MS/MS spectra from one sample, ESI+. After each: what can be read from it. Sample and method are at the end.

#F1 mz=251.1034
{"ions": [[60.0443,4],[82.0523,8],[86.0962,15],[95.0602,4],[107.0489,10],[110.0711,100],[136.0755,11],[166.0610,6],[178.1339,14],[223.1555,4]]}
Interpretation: Composition C12H15N2O4+; not identified further. A better scan would help confirm this. Much of the strong signal is not assigned to this ion. Elutes at 89 s.

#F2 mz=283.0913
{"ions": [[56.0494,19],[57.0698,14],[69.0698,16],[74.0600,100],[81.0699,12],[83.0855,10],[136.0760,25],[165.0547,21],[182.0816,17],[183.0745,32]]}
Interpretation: Small ions: 136.0760 C8H10NO+, 83.0855 C6H11+, 81.0699 C6H9+, 74.0600 C3H8NO+, 69.0698 C5H9+, 57.0698 C4H9+, 56.0494 C3H6N+. Commonly read as 136.0760 (tyrosine immonium), though other structures fit. No formula scored well. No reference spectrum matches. Elutes at 88 s.

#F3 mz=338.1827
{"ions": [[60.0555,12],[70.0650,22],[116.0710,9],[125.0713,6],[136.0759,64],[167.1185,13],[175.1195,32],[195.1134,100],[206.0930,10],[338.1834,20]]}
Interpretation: Likely formula C15H23N5O4 ([M+H]+, ion C15H24N5O4+). Elutes at 93 s.
Fragment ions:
338.1834: C15H24N5O4+ precursor
206.0930: C10H12N3O2+
195.1134: C10H15N2O2+
175.1195: C6H15N4O2+
167.1185: C9H15N2O+
136.0759: C8H10NO+
125.0713: C6H9N2O+
116.0710: C5H10NO2+
70.0650: C4H8N+

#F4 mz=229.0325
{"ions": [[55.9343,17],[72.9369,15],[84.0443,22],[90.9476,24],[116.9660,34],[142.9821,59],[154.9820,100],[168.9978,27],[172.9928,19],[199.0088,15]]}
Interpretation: No formula scored well. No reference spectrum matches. Elutes at 90 s.

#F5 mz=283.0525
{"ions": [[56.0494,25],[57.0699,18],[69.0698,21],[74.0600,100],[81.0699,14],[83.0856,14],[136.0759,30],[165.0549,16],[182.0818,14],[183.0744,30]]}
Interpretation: Small ions: 81.0699 C6H9+, 74.0600 C3H8NO+, 69.0698 C5H9+, 57.0699 C4H9+, 56.0494 C3H6N+. No formula scored well. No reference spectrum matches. Elutes at 88 s.

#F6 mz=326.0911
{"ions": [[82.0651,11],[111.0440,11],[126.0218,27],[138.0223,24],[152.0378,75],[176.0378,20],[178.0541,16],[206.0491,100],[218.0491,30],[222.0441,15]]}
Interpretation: Ion formula probably C11H20NO8S+. Elutes at 94 s.
Fragment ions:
222.0441: C7H12NO5S+
218.0491: C8H12NO4S+
206.0491: C7H12NO4S+
178.0541: C6H12NO3S+
176.0378: C6H10NO3S+
152.0378: C4H10NO3S+
138.0223: C3H8NO3S+
126.0218: C2H8NO3S+
111.0440: C6H7O2+
82.0651: C5H8N+

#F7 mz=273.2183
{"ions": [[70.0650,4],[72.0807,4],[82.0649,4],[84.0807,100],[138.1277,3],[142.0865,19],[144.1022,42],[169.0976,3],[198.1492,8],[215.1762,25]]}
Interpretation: Ion formula probably C14H29N2O3+. Likely class: Carboxylic acids and derivatives. Elutes at 88 s.
Fragment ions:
215.1762: C11H23N2O2+ (loss of C3H6O)
198.1492: C11H20NO2+ (loss of C3H9NO)
144.1022: C7H14NO2+
142.0865: C7H12NO2+
84.0807: C5H10N+
72.0807: C4H10N+
70.0650: C4H8N+
Ranked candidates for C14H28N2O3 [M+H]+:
N(6)-(Octanoyl)lysine, CCCCCCCC(=O)NCCCCC(N)C(=O)O (0.18)
Lys-C8:0, CCCCCCCC(=O)NC(CCCCN)C(=O)O (0.04)
none of these (0.78)

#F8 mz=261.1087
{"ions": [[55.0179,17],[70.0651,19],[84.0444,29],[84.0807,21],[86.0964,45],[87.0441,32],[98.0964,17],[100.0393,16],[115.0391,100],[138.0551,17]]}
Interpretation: Likely formula C10H16N2O6 ([M+H]+, ion C10H17N2O6+). Likely class: Carboxylic acids and derivatives. Elutes at 91 s.
Fragment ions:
138.0551: C7H8NO2+
115.0391: C5H7O3+
100.0393: C4H6NO2+
98.0964: C6H12N+
87.0441: C4H7O2+
86.0964: C5H12N+
84.0807: C5H10N+
84.0444: C4H6NO+
70.0651: C4H8N+
55.0179: C3H3O+
Ranked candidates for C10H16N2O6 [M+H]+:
COC(=O)CCC(=O)NC(CCC(N)=O)C(=O)O (in silico) (0.08)
5-amino-2-(4-carboxybutanoylamino)-5-oxopentanoic acid, NC(=O)CCC(NC(=O)CCCC(=O)O)C(=O)O (in silico) (0.03)
none of these (0.89)

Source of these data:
Sample origin: Streptomyces coelicolor
Acquired on: Orbitrap ID-X
Sample metadata: method: Orbitrap ID-X LC-MS/MS; extract: butanol
Project: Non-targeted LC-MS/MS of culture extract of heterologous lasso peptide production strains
